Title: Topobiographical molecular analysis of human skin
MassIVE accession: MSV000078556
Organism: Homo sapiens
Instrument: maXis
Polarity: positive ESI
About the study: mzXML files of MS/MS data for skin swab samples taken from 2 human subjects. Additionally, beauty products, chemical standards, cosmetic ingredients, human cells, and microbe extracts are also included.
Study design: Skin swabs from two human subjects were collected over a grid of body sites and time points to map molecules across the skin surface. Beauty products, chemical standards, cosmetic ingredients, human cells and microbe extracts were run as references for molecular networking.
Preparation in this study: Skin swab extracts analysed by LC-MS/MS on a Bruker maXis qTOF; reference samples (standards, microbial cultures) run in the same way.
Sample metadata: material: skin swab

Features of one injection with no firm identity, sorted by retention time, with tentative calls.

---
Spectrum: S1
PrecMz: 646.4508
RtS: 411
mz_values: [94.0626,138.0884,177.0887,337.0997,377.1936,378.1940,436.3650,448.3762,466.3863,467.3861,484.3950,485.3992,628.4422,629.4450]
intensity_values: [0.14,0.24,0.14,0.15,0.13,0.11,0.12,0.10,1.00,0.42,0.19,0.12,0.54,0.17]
annotation: [null,null,"C11H13O2+",null,null,null,"C23H50NO6+","C28H50NO3+","C28H52NO4+","C32H51O2+","C28H54NO5+","C32H53O3+","C34H62NO9+ loss of H2O",null]
ID: A weak lead: HexCer 28:2;O4, C34H63NO10, [M+H]+.

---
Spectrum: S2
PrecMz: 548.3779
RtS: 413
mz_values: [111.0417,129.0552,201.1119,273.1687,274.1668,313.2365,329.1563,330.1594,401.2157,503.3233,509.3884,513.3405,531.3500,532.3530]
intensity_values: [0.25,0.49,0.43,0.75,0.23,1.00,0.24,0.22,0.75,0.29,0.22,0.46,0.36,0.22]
annotation: ["C6H7O2+","C6H9O3+","C10H17O4+","C14H25O5+",null,"C18H33O4+",null,null,null,"C26H47O9+ loss of C2H7N",null,"C28H49O8+ loss of H2O + NH3","C28H51O9+ loss of NH3",null]
ID: Likely formula C28H50O9 ([M+NH4]+, ion C28H54NO9+). Class: Fatty Acyls. This scan alone may not settle the call.

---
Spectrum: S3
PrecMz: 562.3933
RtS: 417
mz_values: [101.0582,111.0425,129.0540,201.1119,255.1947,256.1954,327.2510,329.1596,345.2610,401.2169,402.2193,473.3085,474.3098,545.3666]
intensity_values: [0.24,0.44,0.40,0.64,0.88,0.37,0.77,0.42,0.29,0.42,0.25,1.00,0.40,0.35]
annotation: ["C5H9O2+","C6H7O2+","C6H9O3+","C10H17O4+","C15H27O3+",null,"C19H35O4+",null,"C19H37O5+",null,null,"C25H45O8+ loss of C4H11NO",null,"C29H53O9+ loss of NH3"]
ID: Likely formula C29H52O9 ([M+NH4]+, ion C29H56NO9+).

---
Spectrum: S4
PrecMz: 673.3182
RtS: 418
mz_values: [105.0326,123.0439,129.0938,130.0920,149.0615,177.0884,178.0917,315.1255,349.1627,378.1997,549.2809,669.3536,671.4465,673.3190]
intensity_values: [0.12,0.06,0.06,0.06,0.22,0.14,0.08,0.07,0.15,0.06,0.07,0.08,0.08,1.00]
annotation: ["C7H5O+","C7H7O2+",null,null,null,null,null,"C11H23O10+",null,null,null,null,null,"C34H50NaO12+ precursor"]
ID: Likely formula C34H50O12 ([M+Na]+, ion C34H50NaO12+). Another ion of the same compound would help confirm this.

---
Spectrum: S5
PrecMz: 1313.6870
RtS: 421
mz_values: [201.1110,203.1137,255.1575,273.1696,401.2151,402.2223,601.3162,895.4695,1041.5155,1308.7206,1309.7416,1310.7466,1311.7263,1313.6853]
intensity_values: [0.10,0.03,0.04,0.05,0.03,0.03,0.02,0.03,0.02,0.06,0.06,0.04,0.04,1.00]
annotation: ["C10H17O4+",null,null,"C14H25O5+",null,null,null,null,null,null,null,null,null,"C64H106NaO26+ precursor"]
ID: Likely formula C64H106O26 ([M+Na]+, ion C64H106NaO26+). Another ion of the same compound would help confirm this.

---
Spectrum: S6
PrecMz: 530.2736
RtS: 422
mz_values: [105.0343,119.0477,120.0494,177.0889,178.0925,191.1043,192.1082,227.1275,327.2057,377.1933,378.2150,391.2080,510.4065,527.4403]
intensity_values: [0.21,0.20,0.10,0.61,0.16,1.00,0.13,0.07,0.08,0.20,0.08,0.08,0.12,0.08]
annotation: ["C7H5O+","C8H7O+",null,"C11H13O2+",null,"C12H15O2+",null,"C12H19O4+",null,"C21H29O6+",null,"C22H31O6+",null,null]
ID: Likely formula C29H36O8 ([M+NH4]+, ion C29H40NO8+).

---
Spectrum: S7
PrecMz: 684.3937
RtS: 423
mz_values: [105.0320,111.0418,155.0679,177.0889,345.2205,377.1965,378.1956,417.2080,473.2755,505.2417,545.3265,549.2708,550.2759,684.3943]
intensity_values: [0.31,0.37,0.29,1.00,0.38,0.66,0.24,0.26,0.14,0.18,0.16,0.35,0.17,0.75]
annotation: ["C7H5O+","C6H7O2+","C8H11O3+","C11H13O2+","C25H29O+","C21H29O6+",null,"C20H33O9+","C24H41O9+",null,"C28H49O10+",null,null,"C35H58NO12+ precursor"]
ID: Best ion formula, uncertain: C35H58NO12+.

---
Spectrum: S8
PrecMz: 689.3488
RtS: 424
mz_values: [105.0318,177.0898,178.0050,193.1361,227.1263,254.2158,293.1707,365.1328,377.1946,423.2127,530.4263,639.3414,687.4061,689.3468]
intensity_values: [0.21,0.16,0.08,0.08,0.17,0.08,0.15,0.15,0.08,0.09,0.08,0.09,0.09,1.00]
annotation: [null,"C11H13O2+",null,null,null,null,null,null,null,null,null,null,null,"C35H54NaO12+ precursor"]
ID: Likely formula C35H54O12 ([M+Na]+, ion C35H54NaO12+). Another ion of the same compound would help confirm this.

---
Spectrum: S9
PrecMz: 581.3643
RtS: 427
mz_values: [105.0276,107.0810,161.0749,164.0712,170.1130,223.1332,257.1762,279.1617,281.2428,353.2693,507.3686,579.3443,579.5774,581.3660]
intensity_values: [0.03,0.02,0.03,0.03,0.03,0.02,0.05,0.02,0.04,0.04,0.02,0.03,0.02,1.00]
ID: Best ion formula, uncertain: C30H54NaO9+. Another ion of the same compound would help confirm this.

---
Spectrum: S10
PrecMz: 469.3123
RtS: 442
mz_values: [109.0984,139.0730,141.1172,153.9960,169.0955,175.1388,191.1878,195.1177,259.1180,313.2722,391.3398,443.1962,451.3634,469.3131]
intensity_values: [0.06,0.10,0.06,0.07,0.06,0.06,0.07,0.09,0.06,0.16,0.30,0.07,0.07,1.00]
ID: Best ion formula, uncertain: C24H46NaO7+. Another ion of the same compound would help confirm this.

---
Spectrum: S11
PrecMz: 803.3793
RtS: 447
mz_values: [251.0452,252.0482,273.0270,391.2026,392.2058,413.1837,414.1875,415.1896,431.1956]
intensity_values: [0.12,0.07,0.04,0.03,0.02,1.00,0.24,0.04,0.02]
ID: Best ion formula, uncertain: C44H62NaO8P2+.

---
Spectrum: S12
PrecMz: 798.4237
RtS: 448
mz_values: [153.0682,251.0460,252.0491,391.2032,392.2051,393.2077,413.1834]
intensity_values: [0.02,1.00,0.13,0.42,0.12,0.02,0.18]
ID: Tentatively Isodecyl diphenyl phosphate, CC(C)CCCCCCCOP(=O)(Oc1ccccc1)Oc1ccccc1 or a related isomer (C22H31O4P, [2M+NH4]+). Another ion of the same compound would help confirm this.

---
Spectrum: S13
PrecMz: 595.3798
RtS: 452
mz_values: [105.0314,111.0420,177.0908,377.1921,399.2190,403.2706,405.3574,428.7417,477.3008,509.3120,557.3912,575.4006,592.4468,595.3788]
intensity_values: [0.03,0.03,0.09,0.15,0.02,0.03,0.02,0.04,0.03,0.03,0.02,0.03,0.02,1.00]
annotation: [null,null,"C11H13O2+","C19H30NaO6+",null,"C21H39O7+","C23H49O5+",null,null,null,null,null,null,null]
ID: Best ion formula, uncertain: C31H56NaO9+. Another ion of the same compound would help confirm this.

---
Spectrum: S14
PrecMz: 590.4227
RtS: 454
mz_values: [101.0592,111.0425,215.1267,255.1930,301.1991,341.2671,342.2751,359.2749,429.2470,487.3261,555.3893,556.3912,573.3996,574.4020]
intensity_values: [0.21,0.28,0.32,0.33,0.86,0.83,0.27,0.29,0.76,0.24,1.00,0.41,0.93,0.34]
annotation: ["C5H9O2+","C6H7O2+","C11H19O4+","C15H27O3+","C16H29O5+","C20H37O4+",null,"C20H39O5+",null,"C26H47O8+","C31H55O8+ loss of H2O + NH3",null,"C31H57O9+ loss of NH3",null]
ID: Likely formula C31H56O9 ([M+NH4]+, ion C31H60NO9+). This scan alone may not settle the call.

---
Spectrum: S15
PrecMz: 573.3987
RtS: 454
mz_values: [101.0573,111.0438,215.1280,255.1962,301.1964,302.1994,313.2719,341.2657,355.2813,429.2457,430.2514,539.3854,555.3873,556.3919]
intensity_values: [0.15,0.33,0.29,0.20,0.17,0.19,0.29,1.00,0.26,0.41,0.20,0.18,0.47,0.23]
annotation: ["C5H9O2+","C6H7O2+","C11H19O4+","C15H27O3+",null,null,"C19H37O3+","C20H37O4+","C21H39O4+","C22H37O8+",null,null,"C31H55O8+ loss of H2O",null]
ID: Likely formula C31H56O9 ([M+H]+, ion C31H57O9+). This scan alone may not settle the call.
